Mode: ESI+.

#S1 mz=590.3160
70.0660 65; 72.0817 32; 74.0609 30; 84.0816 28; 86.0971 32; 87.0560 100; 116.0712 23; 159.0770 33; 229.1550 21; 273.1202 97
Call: Fragments with one fitting formula: 159.0770 C6H11N2O3+, 116.0712 C5H10NO2+, 87.0560 C3H7N2O+, 86.0971 C5H12N+, 84.0816 C5H10N+, 74.0609 C3H8NO+, 72.0817 C4H10N+, 70.0660 C4H8N+. No formula scored well. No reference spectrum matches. Observed at 8.2 min.

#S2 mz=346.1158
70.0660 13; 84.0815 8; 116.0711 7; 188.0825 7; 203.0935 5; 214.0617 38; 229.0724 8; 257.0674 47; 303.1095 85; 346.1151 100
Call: Fragments with one fitting formula: 116.0711 C5H10NO2+, 84.0815 C5H10N+, 70.0660 C4H8N+. No formula scored well. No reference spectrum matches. Observed at 8.2 min.

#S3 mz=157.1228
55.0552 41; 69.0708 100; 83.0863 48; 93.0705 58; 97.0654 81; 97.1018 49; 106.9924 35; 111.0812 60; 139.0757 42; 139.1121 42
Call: Mass differences fit H2O to 139.1121, C2H6O to 111.0812, C2H4O2 to 97.1018. Fragments with one fitting formula: 111.0812 C7H11O+, 97.1018 C7H13+, 97.0654 C6H9O+, 83.0863 C6H11+, 69.0708 C5H9+, 55.0552 C4H7+. No formula scored well. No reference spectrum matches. Observed at 8.2 min.

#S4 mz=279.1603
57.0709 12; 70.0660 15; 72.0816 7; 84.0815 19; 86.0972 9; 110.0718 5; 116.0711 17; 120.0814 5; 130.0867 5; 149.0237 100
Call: Fragments with one fitting formula: 120.0814 C8H10N+, 116.0711 C5H10NO2+, 86.0972 C5H12N+, 84.0815 C5H10N+, 72.0816 C4H10N+, 70.0660 C4H8N+, 57.0709 C4H9+. No formula scored well. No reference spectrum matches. Observed at 8.2 min.

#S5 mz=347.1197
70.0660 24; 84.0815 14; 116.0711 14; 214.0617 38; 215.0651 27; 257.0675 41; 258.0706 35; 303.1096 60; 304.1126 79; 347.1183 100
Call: Fragments with one fitting formula: 116.0711 C5H10NO2+, 84.0815 C5H10N+, 70.0660 C4H8N+. No formula scored well. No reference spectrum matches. Observed at 8.2 min.

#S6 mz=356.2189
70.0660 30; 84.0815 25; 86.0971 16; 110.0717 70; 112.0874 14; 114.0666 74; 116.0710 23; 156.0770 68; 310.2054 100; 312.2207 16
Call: Fragments with one fitting formula: 156.0770 C6H10N3O2+, 116.0710 C5H10NO2+, 114.0666 C4H8N3O+, 112.0874 C5H10N3+, 110.0717 C5H8N3+, 86.0971 C5H12N+, 84.0815 C5H10N+, 70.0660 C4H8N+. No formula scored well. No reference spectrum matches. Observed at 8.2 min.

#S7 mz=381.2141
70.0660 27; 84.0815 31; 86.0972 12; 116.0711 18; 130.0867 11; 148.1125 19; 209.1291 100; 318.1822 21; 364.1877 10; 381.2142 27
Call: Tentative composition C18H29N4O5+. Another ion of the same compound would help confirm this. Observed at 8.2 min.
Fragment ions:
70.0660 = C4H8N+
84.0815 = C5H10N+
86.0972 = C5H12N+
116.0711 = C5H10NO2+
130.0867 = C6H12NO2+
148.1125 = C10H14N+
209.1291 = C11H17N2O2+
318.1822 = C17H24N3O3+ (loss of CH5NO2)
364.1877 = C18H26N3O5+ (loss of NH3)
381.2142 = C18H29N4O5+ (precursor)

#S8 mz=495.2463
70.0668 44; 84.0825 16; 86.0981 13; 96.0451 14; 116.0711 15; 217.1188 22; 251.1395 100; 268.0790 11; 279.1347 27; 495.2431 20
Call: Fragments with one fitting formula: 116.0711 C5H10NO2+, 96.0451 C5H6NO+. No formula scored well. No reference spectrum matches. Observed at 8.2 min.

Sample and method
Organism: Mus musculus
Mass spectrometer: Q-Exactive
Preparation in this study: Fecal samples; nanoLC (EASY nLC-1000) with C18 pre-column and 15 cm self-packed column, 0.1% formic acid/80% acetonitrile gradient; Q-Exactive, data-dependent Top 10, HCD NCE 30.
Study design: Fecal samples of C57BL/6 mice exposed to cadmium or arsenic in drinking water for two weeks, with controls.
Time: 2 weeks exposure
Method: nanoLC Q-Exactive positive DDA
Material: feces
Strain: C57BL/6
Medium: drinking water
Data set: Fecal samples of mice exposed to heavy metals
